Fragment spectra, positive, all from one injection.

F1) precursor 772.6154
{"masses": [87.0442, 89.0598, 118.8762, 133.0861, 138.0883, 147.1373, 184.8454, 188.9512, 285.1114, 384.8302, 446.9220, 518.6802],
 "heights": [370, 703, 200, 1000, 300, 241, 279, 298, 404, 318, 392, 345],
 "label": ["C4H7O2+", "C4H9O2+", "", "", "", "C8H19O2+", "", "CHO11+", "", "", "", ""]}
Interpretation: Ion formula probably C40H86NO12+. The call may need more than this one scan. It comes off at 1.3 min. Energy setting: 35.

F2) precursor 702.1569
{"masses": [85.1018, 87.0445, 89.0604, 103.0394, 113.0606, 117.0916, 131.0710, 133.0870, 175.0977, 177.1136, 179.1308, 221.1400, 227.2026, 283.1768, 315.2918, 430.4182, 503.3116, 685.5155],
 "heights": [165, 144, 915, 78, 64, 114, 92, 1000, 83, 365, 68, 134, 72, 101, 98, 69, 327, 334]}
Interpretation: Fragments with one fitting formula: 131.0710 C6H11O3+, 117.0916 C6H13O2+, 103.0394 C4H7O3+, 89.0604 C4H9O2+, 87.0445 C4H7O2+, 85.1018 C6H13+. No formula scored well. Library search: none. It comes off at 1.3 min. Energy setting: 35.

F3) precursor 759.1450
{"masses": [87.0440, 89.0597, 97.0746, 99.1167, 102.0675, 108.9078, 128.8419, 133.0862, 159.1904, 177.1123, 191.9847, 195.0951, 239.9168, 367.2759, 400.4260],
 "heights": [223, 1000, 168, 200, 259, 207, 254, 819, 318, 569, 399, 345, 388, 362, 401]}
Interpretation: Fragments with one fitting formula: 99.1167 C7H15+, 89.0597 C4H9O2+, 87.0440 C4H7O2+. No formula scored well. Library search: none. It comes off at 1.3 min. Energy setting: 35.

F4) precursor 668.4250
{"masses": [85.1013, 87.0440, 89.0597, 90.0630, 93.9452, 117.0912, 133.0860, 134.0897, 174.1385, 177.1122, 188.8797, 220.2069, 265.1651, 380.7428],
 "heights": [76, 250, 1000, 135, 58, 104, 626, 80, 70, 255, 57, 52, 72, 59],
 "label": ["C6H13+", "C4H7O2+", "C4H9O2+", "", "", "C6H13O2+", "", "", "", "C8H17O4+", "", "C15H26N+", "C12H25O6+", ""]}
Interpretation: Ion formula probably C32H62NO13+. The spectrum may be mixed. It comes off at 1.3 min. Energy setting: 35.

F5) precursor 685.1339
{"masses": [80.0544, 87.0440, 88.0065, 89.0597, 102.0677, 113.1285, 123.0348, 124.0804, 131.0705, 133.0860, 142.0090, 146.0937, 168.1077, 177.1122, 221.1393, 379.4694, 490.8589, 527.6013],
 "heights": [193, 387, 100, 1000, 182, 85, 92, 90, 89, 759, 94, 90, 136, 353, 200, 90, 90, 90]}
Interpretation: Fragments with one fitting formula: 131.0705 C6H11O3+, 89.0597 C4H9O2+, 87.0440 C4H7O2+. No formula scored well. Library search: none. It comes off at 1.3 min. Energy setting: 35.

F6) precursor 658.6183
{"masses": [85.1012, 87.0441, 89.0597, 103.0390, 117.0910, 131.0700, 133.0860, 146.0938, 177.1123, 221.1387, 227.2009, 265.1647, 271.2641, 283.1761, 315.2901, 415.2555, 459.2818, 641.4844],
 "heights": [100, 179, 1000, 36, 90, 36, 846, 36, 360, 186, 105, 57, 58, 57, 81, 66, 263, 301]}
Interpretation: Fragments with one fitting formula: 117.0910 C6H13O2+, 89.0597 C4H9O2+, 87.0441 C4H7O2+, 85.1012 C6H13+. No formula scored well. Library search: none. It comes off at 1.3 min. Energy setting: 35.

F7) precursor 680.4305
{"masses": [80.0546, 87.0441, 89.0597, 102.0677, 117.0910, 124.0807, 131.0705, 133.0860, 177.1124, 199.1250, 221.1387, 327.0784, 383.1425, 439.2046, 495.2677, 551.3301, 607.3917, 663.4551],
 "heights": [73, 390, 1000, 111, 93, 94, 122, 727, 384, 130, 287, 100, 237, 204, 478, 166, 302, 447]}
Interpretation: Fragments with one fitting formula: 131.0705 C6H11O3+, 117.0910 C6H13O2+, 89.0597 C4H9O2+, 87.0441 C4H7O2+. No formula scored well. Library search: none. It comes off at 1.3 min. Energy setting: 35.

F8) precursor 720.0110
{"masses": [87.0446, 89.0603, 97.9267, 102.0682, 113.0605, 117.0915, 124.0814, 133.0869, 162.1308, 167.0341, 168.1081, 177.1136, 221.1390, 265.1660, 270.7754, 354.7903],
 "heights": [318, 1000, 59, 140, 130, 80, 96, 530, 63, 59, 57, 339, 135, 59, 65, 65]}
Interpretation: Fragments with one fitting formula: 117.0915 C6H13O2+, 89.0603 C4H9O2+, 87.0446 C4H7O2+. No formula scored well. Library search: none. The spectrum may be mixed. It comes off at 1.3 min. Energy setting: 35.

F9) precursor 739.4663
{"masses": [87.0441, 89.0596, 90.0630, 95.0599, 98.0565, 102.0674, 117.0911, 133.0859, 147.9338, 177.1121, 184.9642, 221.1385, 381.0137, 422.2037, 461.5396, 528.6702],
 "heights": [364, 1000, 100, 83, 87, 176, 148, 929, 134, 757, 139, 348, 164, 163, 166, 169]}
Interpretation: Fragments with one fitting formula: 117.0911 C6H13O2+, 95.0599 C5H7N2+, 89.0596 C4H9O2+, 87.0441 C4H7O2+. No formula scored well. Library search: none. The spectrum may be mixed. It comes off at 1.3 min. Energy setting: 35.

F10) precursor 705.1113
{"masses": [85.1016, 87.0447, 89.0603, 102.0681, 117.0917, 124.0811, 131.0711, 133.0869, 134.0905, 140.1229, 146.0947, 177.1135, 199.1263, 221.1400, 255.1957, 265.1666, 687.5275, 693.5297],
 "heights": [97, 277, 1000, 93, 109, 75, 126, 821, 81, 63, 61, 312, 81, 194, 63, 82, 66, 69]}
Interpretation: Fragments with one fitting formula: 89.0603 C4H9O2+, 87.0447 C4H7O2+, 85.1016 C6H13+. No formula scored well. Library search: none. The spectrum may be mixed. It comes off at 1.3 min. Energy setting: 35.

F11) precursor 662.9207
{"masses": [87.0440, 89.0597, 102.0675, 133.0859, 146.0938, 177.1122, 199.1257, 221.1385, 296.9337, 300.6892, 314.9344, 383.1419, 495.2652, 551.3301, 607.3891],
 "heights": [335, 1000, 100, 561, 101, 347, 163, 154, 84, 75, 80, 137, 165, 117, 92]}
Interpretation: Fragments with one fitting formula: 89.0597 C4H9O2+, 87.0440 C4H7O2+. No formula scored well. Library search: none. The spectrum may be mixed. It comes off at 1.3 min. Energy setting: 35.

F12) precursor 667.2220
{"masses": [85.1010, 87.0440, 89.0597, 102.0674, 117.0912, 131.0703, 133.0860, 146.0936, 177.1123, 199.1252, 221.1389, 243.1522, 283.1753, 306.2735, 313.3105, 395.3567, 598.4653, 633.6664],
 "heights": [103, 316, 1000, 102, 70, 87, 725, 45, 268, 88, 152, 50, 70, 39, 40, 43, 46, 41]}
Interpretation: Fragments with one fitting formula: 131.0703 C6H11O3+, 117.0912 C6H13O2+, 89.0597 C4H9O2+, 87.0440 C4H7O2+, 85.1010 C6H13+. Ranked ion formulas (unconfirmed): C24H44O19P+, score 0.28. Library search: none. The spectrum may be mixed. It comes off at 1.3 min. Energy setting: 35.

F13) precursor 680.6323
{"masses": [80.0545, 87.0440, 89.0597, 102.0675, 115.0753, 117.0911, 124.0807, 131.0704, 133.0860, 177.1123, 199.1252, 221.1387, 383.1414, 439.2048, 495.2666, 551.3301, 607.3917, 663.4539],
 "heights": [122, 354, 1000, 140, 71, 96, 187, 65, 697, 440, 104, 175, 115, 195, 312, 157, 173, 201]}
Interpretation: Fragments with one fitting formula: 131.0704 C6H11O3+, 117.0911 C6H13O2+, 115.0753 C6H11O2+, 89.0597 C4H9O2+, 87.0440 C4H7O2+. No formula scored well. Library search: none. It comes off at 1.3 min. Energy setting: 35.

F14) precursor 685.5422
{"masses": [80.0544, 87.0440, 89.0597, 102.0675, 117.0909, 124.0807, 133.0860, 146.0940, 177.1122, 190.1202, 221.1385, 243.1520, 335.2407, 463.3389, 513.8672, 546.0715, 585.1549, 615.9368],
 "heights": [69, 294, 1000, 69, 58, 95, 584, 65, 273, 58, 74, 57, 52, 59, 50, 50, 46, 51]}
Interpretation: Fragments with one fitting formula: 117.0909 C6H13O2+, 89.0597 C4H9O2+, 87.0440 C4H7O2+. No formula scored well. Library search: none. It comes off at 1.3 min. Energy setting: 35.

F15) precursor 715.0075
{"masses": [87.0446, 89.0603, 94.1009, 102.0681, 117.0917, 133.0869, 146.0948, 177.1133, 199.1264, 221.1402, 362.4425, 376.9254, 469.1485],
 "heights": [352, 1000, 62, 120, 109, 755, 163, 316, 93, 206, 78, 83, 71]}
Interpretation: Fragments with one fitting formula: 89.0603 C4H9O2+, 87.0446 C4H7O2+. No formula scored well. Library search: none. The spectrum may be mixed. It comes off at 1.3 min. Energy setting: 35.

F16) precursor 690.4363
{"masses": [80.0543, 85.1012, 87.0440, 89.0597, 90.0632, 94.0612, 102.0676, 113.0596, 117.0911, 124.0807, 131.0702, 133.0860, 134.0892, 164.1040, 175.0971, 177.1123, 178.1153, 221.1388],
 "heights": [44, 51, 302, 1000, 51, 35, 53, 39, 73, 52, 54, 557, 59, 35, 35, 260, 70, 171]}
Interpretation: Fragments with one fitting formula: 131.0702 C6H11O3+, 117.0911 C6H13O2+, 89.0597 C4H9O2+, 87.0440 C4H7O2+, 85.1012 C6H13+. No formula scored well. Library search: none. The spectrum may be mixed. It comes off at 1.3 min. Energy setting: 35.

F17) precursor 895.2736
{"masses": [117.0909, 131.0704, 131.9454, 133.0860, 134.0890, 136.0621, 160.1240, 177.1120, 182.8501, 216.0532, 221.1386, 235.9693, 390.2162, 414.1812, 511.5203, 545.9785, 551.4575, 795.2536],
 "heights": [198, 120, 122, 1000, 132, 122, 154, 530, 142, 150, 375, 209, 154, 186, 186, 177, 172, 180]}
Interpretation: Fragments with one fitting formula: 136.0621 C5H6N5+, 131.0704 C6H11O3+, 117.0909 C6H13O2+. No formula scored well. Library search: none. It comes off at 1.3 min. Energy setting: 35.

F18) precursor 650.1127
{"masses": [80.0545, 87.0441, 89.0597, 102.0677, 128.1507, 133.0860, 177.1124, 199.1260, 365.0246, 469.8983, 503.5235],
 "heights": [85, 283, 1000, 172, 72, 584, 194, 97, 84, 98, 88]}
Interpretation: Fragments with one fitting formula: 89.0597 C4H9O2+, 87.0441 C4H7O2+. No formula scored well. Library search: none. It comes off at 1.3 min. Energy setting: 35.

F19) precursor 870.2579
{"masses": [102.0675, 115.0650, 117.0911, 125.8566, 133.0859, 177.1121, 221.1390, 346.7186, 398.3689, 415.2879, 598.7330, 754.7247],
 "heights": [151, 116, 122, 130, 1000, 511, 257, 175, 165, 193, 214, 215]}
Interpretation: Fragments with one fitting formula: 117.0911 C6H13O2+. No formula scored well. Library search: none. The spectrum may be mixed. It comes off at 1.3 min. Energy setting: 35.

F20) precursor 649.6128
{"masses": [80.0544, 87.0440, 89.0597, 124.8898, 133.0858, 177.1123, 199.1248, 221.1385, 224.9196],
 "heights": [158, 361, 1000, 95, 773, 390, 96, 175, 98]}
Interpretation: Fragments with one fitting formula: 89.0597 C4H9O2+, 87.0440 C4H7O2+. No formula scored well. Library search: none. The spectrum may be mixed. It comes off at 1.3 min. Energy setting: 35.

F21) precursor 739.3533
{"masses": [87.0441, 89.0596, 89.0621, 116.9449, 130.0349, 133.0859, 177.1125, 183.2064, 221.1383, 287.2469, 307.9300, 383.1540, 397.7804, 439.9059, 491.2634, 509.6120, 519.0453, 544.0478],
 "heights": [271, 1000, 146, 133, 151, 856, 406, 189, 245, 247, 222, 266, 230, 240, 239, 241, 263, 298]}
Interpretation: Fragments with one fitting formula: 89.0596 C4H9O2+, 87.0441 C4H7O2+. No formula scored well. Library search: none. It comes off at 1.3 min. Energy setting: 35.

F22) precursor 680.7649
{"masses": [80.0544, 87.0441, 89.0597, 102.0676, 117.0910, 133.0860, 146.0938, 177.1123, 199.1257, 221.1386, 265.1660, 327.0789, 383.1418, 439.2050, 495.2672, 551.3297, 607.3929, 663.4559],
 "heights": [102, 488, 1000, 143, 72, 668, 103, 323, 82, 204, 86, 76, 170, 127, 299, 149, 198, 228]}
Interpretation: Fragments with one fitting formula: 117.0910 C6H13O2+, 89.0597 C4H9O2+, 87.0441 C4H7O2+. No formula scored well. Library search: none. The spectrum may be mixed. It comes off at 1.3 min. Energy setting: 35.

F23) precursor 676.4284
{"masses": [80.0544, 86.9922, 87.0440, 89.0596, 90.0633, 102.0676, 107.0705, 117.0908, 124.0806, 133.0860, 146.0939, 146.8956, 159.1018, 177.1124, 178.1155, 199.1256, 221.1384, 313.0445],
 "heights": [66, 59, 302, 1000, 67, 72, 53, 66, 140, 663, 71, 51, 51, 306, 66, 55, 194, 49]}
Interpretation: Fragments with one fitting formula: 159.1018 C8H15O3+, 117.0908 C6H13O2+, 107.0705 C4H11O3+, 89.0596 C4H9O2+, 87.0440 C4H7O2+. No formula scored well. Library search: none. The spectrum may be mixed. It comes off at 1.3 min. Energy setting: 35.

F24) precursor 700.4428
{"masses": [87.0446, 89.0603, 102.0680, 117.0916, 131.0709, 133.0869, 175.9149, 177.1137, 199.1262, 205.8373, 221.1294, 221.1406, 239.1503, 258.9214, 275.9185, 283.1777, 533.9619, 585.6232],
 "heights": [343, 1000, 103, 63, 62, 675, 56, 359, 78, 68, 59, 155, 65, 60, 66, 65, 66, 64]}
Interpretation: Fragments with one fitting formula: 131.0709 C6H11O3+, 117.0916 C6H13O2+, 89.0603 C4H9O2+, 87.0446 C4H7O2+. No formula scored well. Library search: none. The spectrum may be mixed. It comes off at 1.3 min. Energy setting: 35.

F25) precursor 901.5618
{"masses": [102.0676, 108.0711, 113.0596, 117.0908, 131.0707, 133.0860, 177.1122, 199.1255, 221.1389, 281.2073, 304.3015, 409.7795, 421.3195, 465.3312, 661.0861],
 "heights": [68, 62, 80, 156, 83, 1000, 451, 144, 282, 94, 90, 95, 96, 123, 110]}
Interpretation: Fragments with one fitting formula: 131.0707 C6H11O3+, 117.0908 C6H13O2+, 113.0596 C6H9O2+. No formula scored well. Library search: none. It comes off at 1.3 min. Energy setting: 35.

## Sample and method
Organism or sample type: Homo sapiens
Acquired on: Obitrap ID-X Tribrid
Time: 2-10 days (fresh, pre-placement)
Material: tibial bone
Clinical group: deceased body donor
Decomposition stage: Fresh
Method: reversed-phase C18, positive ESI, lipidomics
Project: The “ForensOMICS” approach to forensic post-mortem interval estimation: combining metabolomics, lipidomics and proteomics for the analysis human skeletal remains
